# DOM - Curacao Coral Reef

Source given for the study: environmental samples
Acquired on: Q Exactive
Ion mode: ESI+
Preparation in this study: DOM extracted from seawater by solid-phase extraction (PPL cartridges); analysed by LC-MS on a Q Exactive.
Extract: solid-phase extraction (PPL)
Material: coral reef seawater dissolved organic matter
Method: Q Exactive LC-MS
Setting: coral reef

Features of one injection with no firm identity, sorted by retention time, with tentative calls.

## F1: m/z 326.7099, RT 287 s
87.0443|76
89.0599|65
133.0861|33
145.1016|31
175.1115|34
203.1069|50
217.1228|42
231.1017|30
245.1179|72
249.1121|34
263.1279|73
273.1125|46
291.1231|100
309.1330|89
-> By mass alone: 89.0599 C4H9O2+, 87.0443 C4H7O2+. Possible markers: 89.0599 (polyethylene glycol unit).

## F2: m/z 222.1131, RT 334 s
149.0236|100 <C8H5O3+ (loss of C4H11N)>
222.1129|94 <precursor>
-> The ion is C12H16NO3+. This scan alone may not settle the call. Estimated probability 0.96.

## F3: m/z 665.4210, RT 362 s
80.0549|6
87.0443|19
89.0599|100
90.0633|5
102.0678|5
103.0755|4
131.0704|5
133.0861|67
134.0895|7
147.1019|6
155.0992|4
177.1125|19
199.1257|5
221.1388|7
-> By mass alone: 147.1019 C7H15O3+, 133.0861 C6H13O3+, 131.0704 C6H11O3+, 89.0599 C4H9O2+, 87.0443 C4H7O2+. Possible markers: 133.0861 (polyethylene glycol unit), 89.0599 (polyethylene glycol unit).

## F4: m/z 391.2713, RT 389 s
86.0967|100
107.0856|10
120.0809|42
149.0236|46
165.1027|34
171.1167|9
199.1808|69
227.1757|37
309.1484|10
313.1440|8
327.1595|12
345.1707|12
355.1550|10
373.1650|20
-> By mass alone: 171.1167 C13H15+, 165.1027 C9H13N2O+, 120.0809 C8H10N+, 107.0856 C8H11+, 86.0967 C5H12N+. Possible markers: 120.0809 (phenylalanine immonium), 86.0967 (leucine or isoleucine immonium). Candidate ion formulas, none certain: C21H35N4O3+ (67% of fragment height).

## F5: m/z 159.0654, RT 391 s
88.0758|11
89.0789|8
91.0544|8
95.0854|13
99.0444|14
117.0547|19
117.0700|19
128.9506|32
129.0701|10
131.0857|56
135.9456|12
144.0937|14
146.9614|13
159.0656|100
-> Likely formula C7H10O4 ([M+H]+, ion C7H11O4+).

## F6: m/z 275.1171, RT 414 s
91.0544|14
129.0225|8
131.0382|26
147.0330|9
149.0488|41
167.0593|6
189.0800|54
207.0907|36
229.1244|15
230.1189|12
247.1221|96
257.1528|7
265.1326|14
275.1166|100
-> Reads as calcium adduct ion (CaC12H22NO2Na+). Estimated probability 0.63.

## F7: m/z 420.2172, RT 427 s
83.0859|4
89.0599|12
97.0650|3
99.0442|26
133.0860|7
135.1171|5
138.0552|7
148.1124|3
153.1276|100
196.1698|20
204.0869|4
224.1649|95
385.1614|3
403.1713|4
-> Candidate ion formulas, none certain: C26H30NO4+ (91% of fragment height); C18H34N3O6S+ (94% of fragment height). If C26H30NO4+: fragments: 224.1649 C13H22NO2+, 196.1698 C12H22NO+, 153.1276 C10H17O+, 138.0552 C7H8NO2+, 135.1171 C10H15+, 99.0442 C5H7O2+, 83.0859 C6H11+.

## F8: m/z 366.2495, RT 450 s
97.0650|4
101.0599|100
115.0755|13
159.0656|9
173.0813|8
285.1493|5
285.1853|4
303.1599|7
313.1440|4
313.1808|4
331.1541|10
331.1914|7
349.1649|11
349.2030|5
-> By mass alone: 159.0656 C7H11O4+, 115.0755 C6H11O2+, 101.0599 C5H9O2+. Candidate ion formulas, none certain: C17H36NO7+ (43% of fragment height).

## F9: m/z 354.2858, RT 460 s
87.0806|100 <C5H11O+>
145.1224|42 <C8H17O2+>
245.1538|8
273.1489|15
273.1850|12
291.1595|21
301.1438|8
301.1801|16
305.1382|10
319.1541|28
319.1908|17
337.1646|30
337.2021|10
337.2585|11 <C17H37O6+ (loss of NH3)>
-> Likely formula C17H36O6 ([M+NH4]+, ion C17H40NO6+). Likely class: Organooxygen compounds. Estimated probability 0.79.
Structure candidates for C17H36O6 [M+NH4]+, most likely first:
- CCOCC(C)OCC(C)OCC(C)OCC(C)OCC(C)O 0.22
- CCOC(C)COC(C)COC(C)COC(C)COC(C)CO 0.04
- not listed 0.74

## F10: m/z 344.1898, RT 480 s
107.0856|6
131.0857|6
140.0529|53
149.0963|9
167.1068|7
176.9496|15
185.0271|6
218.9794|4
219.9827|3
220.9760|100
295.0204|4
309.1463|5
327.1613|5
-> By mass alone: 149.0963 C10H13O+, 131.0857 C10H11+, 107.0856 C8H11+.

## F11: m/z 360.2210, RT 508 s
85.1014|24 <C6H13+>
91.0545|17 <C7H7+>
131.0857|15 <C10H11+>
145.1013|15 <C11H13+>
171.0112|49 <C7H7O3S+>
185.0269|100 <C8H9O3S+>
195.0473|11 <C10H11O2S+>
199.0426|57
213.0582|37
227.0737|16
241.0892|15
255.1058|12
329.1425|14
360.2194|13 <precursor>
-> Likely formula C18H30O4S ([M+NH4]+, ion C18H34NO4S+). Estimated probability 0.77.

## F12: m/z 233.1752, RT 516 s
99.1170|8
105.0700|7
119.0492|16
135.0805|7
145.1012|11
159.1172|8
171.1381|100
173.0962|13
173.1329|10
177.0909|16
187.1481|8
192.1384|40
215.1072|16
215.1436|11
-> Likely formula C12H24O4 ([M+H]+, ion C12H25O4+).

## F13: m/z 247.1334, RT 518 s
81.0702|20 <C6H9+>
105.0701|18 <C8H9+>
109.1013|36 <C8H13+>
130.0864|100
131.0856|16 <C10H11+>
145.1013|18 <C11H13+>
159.1172|22 <C12H15+ (loss of C3H4O3)>
169.1014|44 <C13H13+ (loss of C2H6O3)>
183.1171|23 <C14H15+ (loss of CH2O2 + H2O)>
187.1119|20 <C13H15O+ (loss of C2H4O2)>
211.1121|69 <C15H15O+ (loss of 2 H2O)>
229.0863|23
229.1230|40 <C15H17O2+ (loss of H2O)>
247.1332|82 <precursor>
-> The ion is C15H19O3+. Estimated probability 1.00.

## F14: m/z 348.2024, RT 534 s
91.0543|23 <C7H7+>
109.1013|43 <C8H13+>
125.0962|12 <C8H13O+>
155.1068|11 <C9H15O2+>
159.0654|100 <C7H11O4+>
173.1174|23 <C9H17O3+>
189.1121|17 <C9H17O4+>
225.0436|15
256.2639|10
269.0334|10
271.1537|82 <C14H23O5+ (loss of C2H7NO2)>
307.0494|12
313.1796|11
331.1901|15
-> Ion formula probably C16H30NO7+. Estimated probability 0.57.

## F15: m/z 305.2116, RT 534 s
95.0856|21 <C7H11+>
107.0856|20 <C8H11+>
119.0857|23 <C9H11+>
121.1012|17 <C9H13+>
157.1014|17 <C12H13+>
159.1168|16 <C12H15+>
171.1169|18 <C13H15+>
185.1327|18 <C14H17+>
245.1905|28 <C17H25O+ (loss of C2H4O2)>
247.0966|37
269.1901|26 <C19H25O+ (loss of 2 H2O)>
287.1652|21
287.2008|100 <C19H27O2+ (loss of H2O)>
305.2103|26 <precursor>
-> Likely formula C19H28O3 ([M+H]+, ion C19H29O3+). Estimated probability 0.76.

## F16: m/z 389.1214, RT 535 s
81.0700|6 <C6H9+>
91.0544|7 <C7H7+>
107.0489|7 <C7H7O+>
107.0855|5 <C8H11+>
109.0648|5 <C7H9O+>
109.1013|6 <C8H13+>
119.0857|5 <C9H11+>
121.1008|7 <C9H13+>
135.0802|6 <C9H11O+>
231.0405|5
231.0631|100 <C11H12NaO4+>
329.0999|47 <C16H18NaO6+ (loss of C2H4O2)>
371.1839|5
389.1194|75 <precursor>
-> Ion formula probably C18H22NaO8+. Estimated probability 0.51.

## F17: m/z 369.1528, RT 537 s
81.0702|18 <C6H9+>
83.0494|48 <C5H7O+>
95.0856|12 <C7H11+>
107.0856|13 <C8H11+>
109.1014|13 <C8H13+>
121.1015|14 <C9H13+>
129.0910|14 <C7H13O2+>
133.1013|16 <C10H13+>
141.0912|13 <C8H13O2+>
149.0234|22 <C8H5O3+>
211.0939|62 <C9H16NaO4+>
309.1304|64 <C14H22NaO6+ (loss of C2H4O2)>
324.3259|36
369.1503|100 <precursor>
-> Likely formula C16H26O8 ([M+Na]+, ion C16H26NaO8+). Estimated probability 0.74.

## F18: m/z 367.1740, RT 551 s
81.0703|8 <C6H9+>
93.0700|5 <C7H9+>
95.0492|5 <C6H7O+>
95.0858|8 <C7H11+>
107.0855|7 <C8H11+>
109.1013|6 <C8H13+>
119.0854|6 <C9H11+>
123.1169|5 <C9H15+>
133.1014|6 <C10H13+>
145.1014|6 <C11H13+>
209.1152|47 <C10H18NaO3+>
251.0474|22
307.1521|62 <C15H24NaO5+ (loss of C2H4O2)>
367.1732|100 <precursor>
-> Ion formula probably C17H28NaO7+. Estimated probability 0.67.

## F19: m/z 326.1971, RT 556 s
95.0857|23 <C7H11+>
107.0856|29 <C8H11+>
109.1013|36 <C8H13+>
121.1015|23 <C9H13+>
127.0756|100 <C7H11O2+>
149.0236|43 <C8H5O3+>
245.1893|25
263.1641|31 <C16H23O3+ (loss of CH5NO2)>
273.1853|41
291.1596|30 <C17H23O4+ (loss of H2O + NH3)>
291.1959|72
309.1698|50 <C17H25O5+ (loss of NH3)>
309.2057|25
326.1962|25 <precursor>
-> Ion formula probably C17H28NO5+. Estimated probability 0.57.

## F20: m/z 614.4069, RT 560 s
89.0599|9
93.0702|8 <C7H9+>
97.0651|12 <C6H9O+>
115.0756|33 <C6H11O2+>
117.0912|57 <C6H13O2+>
122.0966|30 <C8H12N+>
135.0807|8 <C9H11O+>
175.1332|23 <C9H19O3+>
181.0865|8 <C10H13O3+>
194.1545|9 <C12H20NO+>
410.2713|7
428.2800|39 <C26H38NO4+>
446.2913|75 <C26H40NO5+>
614.4077|100 <precursor>
-> Ion formula probably C36H56NO7+. Estimated probability 0.71.

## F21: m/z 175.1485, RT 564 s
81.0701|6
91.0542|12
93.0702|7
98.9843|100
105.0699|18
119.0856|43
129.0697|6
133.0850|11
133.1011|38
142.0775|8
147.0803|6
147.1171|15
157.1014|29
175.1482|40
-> The ion is C13H19+.

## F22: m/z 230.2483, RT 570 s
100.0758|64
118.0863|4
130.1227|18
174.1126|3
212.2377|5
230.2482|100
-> The ion is C14H32NO+.

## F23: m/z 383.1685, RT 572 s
81.0703|3 <C6H9+>
95.0855|3 <C7H11+>
97.1011|2
107.0853|2 <C8H11+>
109.1011|2 <C8H13+>
125.0964|6 <C8H13O+>
143.1066|5 <C8H15O2+>
159.0657|4 <C7H11O4+>
192.1379|5
225.1099|46 <C10H18NaO4+>
301.1653|3 <C15H25O6+ (loss of C2H3NaO2)>
323.1469|56 <C15H24NaO6+ (loss of C2H4O2)>
338.3052|4
383.1680|100 <precursor>
-> Ion formula probably C17H28NaO8+. Estimated probability 0.81.

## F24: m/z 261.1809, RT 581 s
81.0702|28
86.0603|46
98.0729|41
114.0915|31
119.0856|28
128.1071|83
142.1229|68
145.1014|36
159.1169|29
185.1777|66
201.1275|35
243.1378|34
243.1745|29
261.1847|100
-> By mass alone: 142.1229 C8H16NO+, 128.1071 C7H14NO+, 114.0915 C6H12NO+, 86.0603 C4H8NO+, 81.0702 C6H9+. Candidate ion formulas, none certain: C12H25N2O4+ (68% of fragment height).

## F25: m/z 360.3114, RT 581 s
81.0701|19 <C6H9+>
83.0858|23 <C6H11+>
91.0543|52 <C7H7+>
93.0700|34 <C7H9+>
95.0857|52 <C7H11+>
107.0857|42 <C8H11+>
109.1014|37 <C8H13+>
119.0856|33 <C9H11+>
121.1011|31 <C9H13+>
135.1169|100 <C10H15+>
153.1276|22 <C10H17O+>
191.1795|67 <C14H23+>
261.1122|15
268.3001|21 <C18H38N+ (loss of C2H4O4)>
-> Ion formula probably C20H42NO4+. Estimated probability 0.58.

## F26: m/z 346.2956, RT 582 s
81.0701|19 <C6H9+>
83.0859|19 <C6H11+>
91.0543|57 <C7H7+>
95.0856|37 <C7H11+>
107.0858|31 <C8H11+>
109.1013|61 <C8H13+>
119.0857|34 <C9H11+>
121.1014|19 <C9H13+>
127.1119|100 <C8H15O+>
135.1169|43 <C10H15+>
167.1067|24 <C10H15O2+>
191.1797|21
254.2484|29 <C16H32NO+ (loss of C3H8O3)>
264.2329|22 <C17H30NO+ (loss of C2H10O3)>
-> Ion formula probably C19H40NO4+. Estimated probability 0.79.

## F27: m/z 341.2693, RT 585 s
81.0702|19 <C6H9+>
89.0599|100
93.0699|26 <C7H9+>
95.0856|32 <C7H11+>
105.0699|16 <C8H9+>
107.0855|27 <C8H11+>
109.1014|19 <C8H13+>
119.0856|16 <C9H11+>
121.0650|19 <C8H9O+>
121.1013|20 <C9H13+>
133.0861|60
133.1010|17 <C10H13+>
135.1168|28 <C10H15+>
149.0963|27 <C10H13O+>
-> [M+H]+ of C20H36O4; a weak lead is 3-[(Z)-tetradec-9-enoyl]oxyhexanoic acid, CCCCC=CCCCCCCCC(=O)OC(CCC)CC(=O)O or something close to it. Estimated probability 0.52.
Structure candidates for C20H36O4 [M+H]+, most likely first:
- 3-[(Z)-tetradec-9-enoyl]oxyhexanoic acid, CCCCC=CCCCCCCCC(=O)OC(CCC)CC(=O)O 0.19
- not listed 0.81

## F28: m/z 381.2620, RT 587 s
81.0702|9 <C6H9+>
91.0542|10 <C7H7+>
93.0698|11 <C7H9+>
95.0857|13 <C7H11+>
105.0698|10 <C8H9+>
107.0855|11 <C8H11+>
109.0650|12 <C7H9O+>
109.1013|13 <C8H13+>
119.0860|14 <C9H11+>
121.1010|11 <C9H13+>
133.1010|12 <C10H13+>
147.1168|9 <C11H15+>
159.1175|9 <C12H15+>
381.2626|100 <precursor>
-> Likely formula C20H38O5 ([M+Na]+, ion C20H38NaO5+). This ion alone may not settle the call. Estimated probability 0.77.

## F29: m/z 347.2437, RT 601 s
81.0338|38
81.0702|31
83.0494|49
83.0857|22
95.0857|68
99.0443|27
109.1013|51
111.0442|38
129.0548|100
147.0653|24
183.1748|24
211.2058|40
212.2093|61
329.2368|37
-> By mass alone: 147.0653 C6H11O4+, 129.0548 C6H9O3+, 111.0442 C6H7O2+, 109.1013 C8H13+, 99.0443 C5H7O2+, 95.0857 C7H11+, 83.0857 C6H11+, 83.0494 C5H7O+, 81.0702 C6H9+, 81.0338 C5H5O+.
